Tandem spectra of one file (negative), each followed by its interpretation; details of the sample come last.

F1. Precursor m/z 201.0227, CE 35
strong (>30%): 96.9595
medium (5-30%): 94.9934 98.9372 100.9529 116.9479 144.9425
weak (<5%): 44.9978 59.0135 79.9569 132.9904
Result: Ion formula probably C8H9O4S-. Confidence 0.51. The spectrum may be mixed. It comes off at 7.5 min.
Annotated peaks: 96.9595 = HO4S-

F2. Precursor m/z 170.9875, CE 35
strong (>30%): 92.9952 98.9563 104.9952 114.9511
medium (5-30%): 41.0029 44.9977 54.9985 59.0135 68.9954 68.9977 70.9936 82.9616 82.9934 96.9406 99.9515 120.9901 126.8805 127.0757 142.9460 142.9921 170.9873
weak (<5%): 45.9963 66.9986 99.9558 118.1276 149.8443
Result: Ion formula probably C5F5O-. This spectrum alone may not be enough to confirm it. Some main peaks are unassigned, so the spectrum may be mixed. The spectrum may be mixed. It comes off at 7.5 min.

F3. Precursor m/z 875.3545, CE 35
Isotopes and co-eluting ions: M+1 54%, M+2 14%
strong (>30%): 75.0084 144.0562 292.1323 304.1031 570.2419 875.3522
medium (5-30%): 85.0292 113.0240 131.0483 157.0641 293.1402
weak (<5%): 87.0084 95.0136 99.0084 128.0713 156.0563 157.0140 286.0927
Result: Ion formula probably C43H49F2N8O10-. Confidence 0.61. It comes off at 7.5 min.
Annotated peaks: 875.3522 = C43H49F2N8O10- (precursor) | 99.0084 = C4H3O3- | 85.0292 = C4H5O2- | 75.0084 = C2H3O3-

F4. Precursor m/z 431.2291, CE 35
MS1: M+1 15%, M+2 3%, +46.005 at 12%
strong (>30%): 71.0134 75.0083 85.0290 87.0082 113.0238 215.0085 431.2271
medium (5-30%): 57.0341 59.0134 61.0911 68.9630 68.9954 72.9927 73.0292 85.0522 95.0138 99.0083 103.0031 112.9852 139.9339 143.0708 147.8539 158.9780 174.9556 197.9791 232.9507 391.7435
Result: Ion formula probably C21H35O9-. Confidence 0.59. It comes off at 7.5 min.
Annotated peaks: 431.2271 = C21H35O9- (precursor) | 158.9780 = CH3O9- | 143.0708 = C7H11O3- | 113.0238 = C5H5O3- | 103.0031 = C3H3O4- | 99.0083 = C4H3O3- | 95.0138 = C5H3O2- | 87.0082 = C3H3O3- | 85.0290 = C4H5O2- | 75.0083 = C2H3O3- | 73.0292 = C3H5O2- | 72.9927 = C2HO3- | 71.0134 = C3H3O2- | 59.0134 = C2H3O2- | 57.0341 = C3H5O-

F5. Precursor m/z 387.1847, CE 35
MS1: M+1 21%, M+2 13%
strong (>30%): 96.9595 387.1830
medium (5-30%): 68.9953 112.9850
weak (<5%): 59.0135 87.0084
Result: Tentative formulas, best first: C19H31O6S- (score 0.35, explains 43%). It comes off at 7.7 min.

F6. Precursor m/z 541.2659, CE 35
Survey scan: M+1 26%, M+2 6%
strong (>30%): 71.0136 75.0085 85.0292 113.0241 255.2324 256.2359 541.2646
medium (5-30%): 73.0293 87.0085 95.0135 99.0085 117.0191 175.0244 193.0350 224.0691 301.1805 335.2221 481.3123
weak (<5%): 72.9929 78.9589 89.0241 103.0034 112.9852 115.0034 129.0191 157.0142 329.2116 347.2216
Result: Ion formula probably C27H41O11-. Confidence 0.69. It comes off at 7.7 min.
Structure candidates for C27H42O11 [M-H]-, most likely first: CC12CCC(O)CC1CCC1C2C(O)CC2(C)C1CCC2(O)C(=O)COC1OC(C(=O)O)C(O)C(O)C1O: 34% | Cortolone-3-glucuronide, CC12CC(OC3OC(C(=O)O)C(O)C(O)C3O)CCC1CCC1C2C(=O)CC2(C)C1CCC2(O)C(O)CO: 20% | CC12CCC(OC3OC(C(=O)O)C(O)C(O)C3O)CC1CCC1C2C(O)CC2(C)C1CCC2(O)C(=O)CO: 5% | something else: 41%
Annotated peaks: 541.2646 = C27H41O11- (precursor) | 347.2216 = C21H31O4- | 255.2324 = C16H31O2- | 193.0350 = C6H9O7- | 175.0244 = C6H7O6- | 117.0191 = C4H5O4- | 115.0034 = C4H3O4- | 113.0241 = C5H5O3- | 103.0034 = C3H3O4- | 99.0085 = C4H3O3- | 95.0135 = C5H3O2- | 89.0241 = C3H5O3- | 87.0085 = C3H3O3- | 85.0292 = C4H5O2- | 75.0085 = C2H3O3- | 73.0293 = C3H5O2- | 72.9929 = C2HO3- | 71.0136 = C3H3O2-

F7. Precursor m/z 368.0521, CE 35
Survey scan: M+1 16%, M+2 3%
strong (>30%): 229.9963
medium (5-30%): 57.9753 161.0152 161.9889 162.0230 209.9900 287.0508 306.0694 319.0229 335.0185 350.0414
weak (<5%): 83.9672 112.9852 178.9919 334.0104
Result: Ion formula probably C15H12F2N3O4S-. Class: Benzimidazoles. Possibly formed in the source. Confidence 0.87. It comes off at 7.9 min.
Annotated peaks: 229.9963 = C8H4F2N2O2S-• | 162.0230 = C5H8NO3S- | 57.9753 = CNS-

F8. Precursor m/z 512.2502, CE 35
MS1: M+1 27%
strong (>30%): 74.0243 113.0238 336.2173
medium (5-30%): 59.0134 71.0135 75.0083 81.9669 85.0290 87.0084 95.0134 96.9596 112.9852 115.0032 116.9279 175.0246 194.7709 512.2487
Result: Ion formula probably C25H38NO10-. Confidence 0.80. It comes off at 8.0 min.
Annotated peaks: 512.2487 = C25H38NO10- (precursor) | 175.0246 = C6H7O6- | 115.0032 = C4H3O4- | 113.0238 = C5H5O3- | 95.0134 = C5H3O2- | 87.0084 = C3H3O3- | 85.0290 = C4H5O2- | 75.0083 = C2H3O3- | 74.0243 = C2H4NO2- | 71.0135 = C3H3O2- | 59.0134 = C2H3O2-

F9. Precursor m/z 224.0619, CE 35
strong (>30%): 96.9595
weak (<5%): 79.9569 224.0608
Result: Likely multiply charged ion. This ion alone may not settle the call. Confidence 0.90. It comes off at 8.3 min.

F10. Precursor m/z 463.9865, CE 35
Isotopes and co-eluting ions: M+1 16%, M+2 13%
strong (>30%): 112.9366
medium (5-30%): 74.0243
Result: Likely inorganic or metal-containing ion. Confidence 0.65. It comes off at 8.4 min.

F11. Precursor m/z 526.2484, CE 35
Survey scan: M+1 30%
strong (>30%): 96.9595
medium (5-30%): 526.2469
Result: Ion C26H40NO8S-, likely [M-H]- of C26H41NO8S; structure open. A better scan would help confirm this. Confidence 0.92. It comes off at 8.4 min.
Structure candidates for C26H41NO8S [M-H]-, most likely first: CC(CCC(=O)NCC(=O)O)C1CCC2C3C(O)C=C4CC(OS(=O)(=O)O)CCC4(C)C3CCC12C: 35% | something else: 65%
Annotated peaks: 526.2469 = C26H40NO8S- (precursor) | 96.9595 = HO4S-

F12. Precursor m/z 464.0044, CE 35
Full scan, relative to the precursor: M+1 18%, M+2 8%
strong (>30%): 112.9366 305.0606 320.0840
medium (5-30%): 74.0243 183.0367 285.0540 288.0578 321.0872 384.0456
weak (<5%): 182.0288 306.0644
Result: Losses from the precursor: SO3 to 384.0456. It comes off at 8.4 min.

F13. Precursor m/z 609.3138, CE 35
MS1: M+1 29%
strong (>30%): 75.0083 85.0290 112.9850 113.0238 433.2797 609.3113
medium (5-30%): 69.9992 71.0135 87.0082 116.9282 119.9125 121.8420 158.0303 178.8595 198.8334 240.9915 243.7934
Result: Losses from the precursor: C6H8O6 to 433.2797. It comes off at 8.4 min.

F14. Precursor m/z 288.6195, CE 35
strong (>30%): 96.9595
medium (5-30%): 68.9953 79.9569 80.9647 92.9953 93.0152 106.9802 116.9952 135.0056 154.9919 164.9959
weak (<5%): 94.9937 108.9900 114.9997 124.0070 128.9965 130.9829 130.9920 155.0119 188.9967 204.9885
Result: Likely inorganic or metal-containing ion. A better scan would help confirm this. Confidence 0.78. The spectrum may be mixed. It comes off at 8.5 min.

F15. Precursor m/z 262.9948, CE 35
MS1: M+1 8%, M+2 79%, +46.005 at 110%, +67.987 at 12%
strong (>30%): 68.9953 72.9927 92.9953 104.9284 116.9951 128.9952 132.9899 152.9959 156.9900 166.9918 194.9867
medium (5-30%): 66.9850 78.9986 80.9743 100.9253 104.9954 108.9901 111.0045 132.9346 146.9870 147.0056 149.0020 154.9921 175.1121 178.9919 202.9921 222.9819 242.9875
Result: Losses from the precursor: HF to 242.9875. It comes off at 8.6 min.

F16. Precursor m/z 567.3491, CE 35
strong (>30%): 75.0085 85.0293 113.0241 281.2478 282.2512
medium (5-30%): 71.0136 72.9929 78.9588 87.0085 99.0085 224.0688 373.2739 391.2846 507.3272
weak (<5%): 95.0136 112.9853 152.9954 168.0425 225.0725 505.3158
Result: The ion is C27H53NO9P-. Class: Glycerophospholipids. The selected precursor is its M+1 isotope peak. Confidence 0.97. The spectrum may be mixed. It comes off at 8.7 min.

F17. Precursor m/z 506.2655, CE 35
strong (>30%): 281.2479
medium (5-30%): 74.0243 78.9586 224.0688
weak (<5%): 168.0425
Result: Tentative formulas, best first: C20H46NO9P2- (score 0.60, explains 85%). Assuming C20H46NO9P2-: fragments: 281.2479 C18H33O2-, 224.0688 C7H15NO5P-, 78.9586 O3P-, 74.0243 C2H4NO2-. The spectrum may be mixed. It comes off at 8.9 min.

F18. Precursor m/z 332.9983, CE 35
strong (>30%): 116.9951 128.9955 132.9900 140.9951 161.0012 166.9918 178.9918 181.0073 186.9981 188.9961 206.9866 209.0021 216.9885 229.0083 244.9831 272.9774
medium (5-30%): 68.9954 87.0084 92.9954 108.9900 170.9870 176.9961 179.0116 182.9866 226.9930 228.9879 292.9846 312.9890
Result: No confident match or formula. The spectrum may be mixed. It comes off at 8.9 min.

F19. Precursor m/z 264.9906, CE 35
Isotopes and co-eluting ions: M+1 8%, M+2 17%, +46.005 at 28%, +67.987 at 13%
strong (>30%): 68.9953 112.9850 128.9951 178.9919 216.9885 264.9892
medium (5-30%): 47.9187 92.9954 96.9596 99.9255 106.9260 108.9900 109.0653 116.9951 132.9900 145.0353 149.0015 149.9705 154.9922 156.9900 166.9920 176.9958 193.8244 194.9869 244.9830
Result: Losses from the precursor: HF to 244.9830. It comes off at 9.0 min.

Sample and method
Organism: Homo sapiens
Acquired on: Thermo Orbitrap Fusion Lumos Tribrid
Time: day 28 after CAR T infusion
Material: bone marrow serum
Treatment: CD19 CAR T cell therapy
Clinical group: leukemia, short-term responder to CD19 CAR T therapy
Method: reversed-phase negative
Run details: outcome: Short term responders
Data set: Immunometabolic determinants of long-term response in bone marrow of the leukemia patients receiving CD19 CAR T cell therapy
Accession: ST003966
